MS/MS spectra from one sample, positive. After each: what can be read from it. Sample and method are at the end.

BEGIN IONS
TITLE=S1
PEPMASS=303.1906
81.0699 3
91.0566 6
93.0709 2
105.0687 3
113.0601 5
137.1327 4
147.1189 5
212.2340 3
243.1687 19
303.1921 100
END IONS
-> Losses from the precursor: C2H4O2 to 243.1687. Small ions: 137.1327 C10H17+, 93.0709 C7H9+. Eluted at 3.1 min.

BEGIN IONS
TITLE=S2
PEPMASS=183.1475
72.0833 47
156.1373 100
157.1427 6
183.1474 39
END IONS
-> C10H19N2O+; most likely C10H18N2O as [M+H]+. No structure assigned. This scan alone may not settle the call. Confidence 0.92. Eluted at 3.2 min.
Candidates, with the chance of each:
- N-(1-cyano-2-methylpropyl)-3-methylbutanamide, CC(C)CC(=O)NC(C#N)C(C)C as [M+H]+ (0.07)
- Valrocemide, CCCC(CCC)C(=O)NCC(N)=O as [M+H-H2O]+ (0.04)
- N-(1-cyano-2-methylpropyl)-2,2-dimethylpropanamide, CC(C)C(C#N)NC(=O)C(C)(C)C as [M+H]+ (0.03)
- something else (0.86)
Fragment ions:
- 156.1373 C9H18NO+ (loss of HCN)
- 183.1474 precursor

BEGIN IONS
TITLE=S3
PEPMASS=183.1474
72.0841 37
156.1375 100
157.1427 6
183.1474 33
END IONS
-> C10H19N2O+; most likely C10H18N2O as [M+H]+. No structure assigned. This scan alone may not settle the call. Confidence 0.92. Eluted at 3.1 min.
Candidates, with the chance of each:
- N-(1-cyano-2-methylpropyl)-3-methylbutanamide, CC(C)CC(=O)NC(C#N)C(C)C as [M+H]+ (0.07)
- Valrocemide, CCCC(CCC)C(=O)NCC(N)=O as [M+H-H2O]+ (0.04)
- N-(1-cyano-2-methylpropyl)-2,2-dimethylpropanamide, CC(C)C(C#N)NC(=O)C(C)(C)C as [M+H]+ (0.03)
- something else (0.86)
Fragment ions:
- 156.1375 C9H18NO+ (loss of HCN)
- 183.1474 precursor

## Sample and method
Source given for the study: eudicotyledons
Mass spectrometer: Maxis II q-TOF
Preparation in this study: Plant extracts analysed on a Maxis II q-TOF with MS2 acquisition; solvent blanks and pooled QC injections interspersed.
Sample metadata: material: main branch
Project: Various plant parts
